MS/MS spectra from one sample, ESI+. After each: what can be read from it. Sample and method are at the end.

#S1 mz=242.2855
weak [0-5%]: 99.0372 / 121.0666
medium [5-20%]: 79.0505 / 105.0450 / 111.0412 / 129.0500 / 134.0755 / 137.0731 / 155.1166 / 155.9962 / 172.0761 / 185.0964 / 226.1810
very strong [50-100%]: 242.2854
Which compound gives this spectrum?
Ion formula C16H36N+; adduct and structure open. This scan alone may not settle the call. Retention time: 463 s.

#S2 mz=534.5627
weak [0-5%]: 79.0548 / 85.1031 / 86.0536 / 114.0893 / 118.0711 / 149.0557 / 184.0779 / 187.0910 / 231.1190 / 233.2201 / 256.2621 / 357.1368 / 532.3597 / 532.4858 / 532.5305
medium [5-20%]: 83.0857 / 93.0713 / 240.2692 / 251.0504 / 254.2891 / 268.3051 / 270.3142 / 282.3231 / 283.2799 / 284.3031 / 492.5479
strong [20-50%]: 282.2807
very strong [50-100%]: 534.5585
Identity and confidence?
Best ion formula, uncertain: C36H72NO+. Retention time: 458 s.

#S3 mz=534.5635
weak [0-5%]: 96.0920 / 109.0610 / 145.0798 / 251.0506 / 326.3514 / 393.3389 / 492.5203 / 532.5526
medium [5-20%]: 81.0697 [C6H9+] / 83.0853 [C6H11+] / 85.1011 [C6H13+] / 95.0848 [C7H11+] / 103.0923 / 116.1156 / 130.1231 [C7H16NO+] / 254.2822 [C17H36N+] / 256.2532 / 268.2984 [C18H38N+] / 270.3236 / 281.2926 / 282.3176 [C19H40N+] / 283.2848 / 284.2932 [C18H38NO+] / 284.3331 [C19H42N+] / 294.3120 / 380.3864 [C25H50NO+]
very strong [50-100%]: 282.2795 [C18H36NO+] / 534.5627 [C36H72NO+ precursor]
What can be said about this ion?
Best ion formula, uncertain: C36H72NO+. This scan alone may not settle the call. (p = 0.70). Retention time: 459 s.
Possible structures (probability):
- N-octadecyloctadec-9-enamide, CCCCCCCCC=CCCCCCCCC(=O)NCCCCCCCCCCCCCCCCCC as [M+H]+ 0.21
- 12-hydroxy-N-octadecyloctadecanamide, CCCCCCCCCCCCCCCCCCNC(=O)CCCCCCCCCCC(O)CCCCCC as [M+H-H2O]+ 0.08
- N-[(Z)-octadec-9-enyl]octadecanamide, CCCCCCCCC=CCCCCCCCCNC(=O)CCCCCCCCCCCCCCCCC as [M+H]+ 0.05
- other 0.66

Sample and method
Species: Mus musculus
Mass spectrometer: maXis
Study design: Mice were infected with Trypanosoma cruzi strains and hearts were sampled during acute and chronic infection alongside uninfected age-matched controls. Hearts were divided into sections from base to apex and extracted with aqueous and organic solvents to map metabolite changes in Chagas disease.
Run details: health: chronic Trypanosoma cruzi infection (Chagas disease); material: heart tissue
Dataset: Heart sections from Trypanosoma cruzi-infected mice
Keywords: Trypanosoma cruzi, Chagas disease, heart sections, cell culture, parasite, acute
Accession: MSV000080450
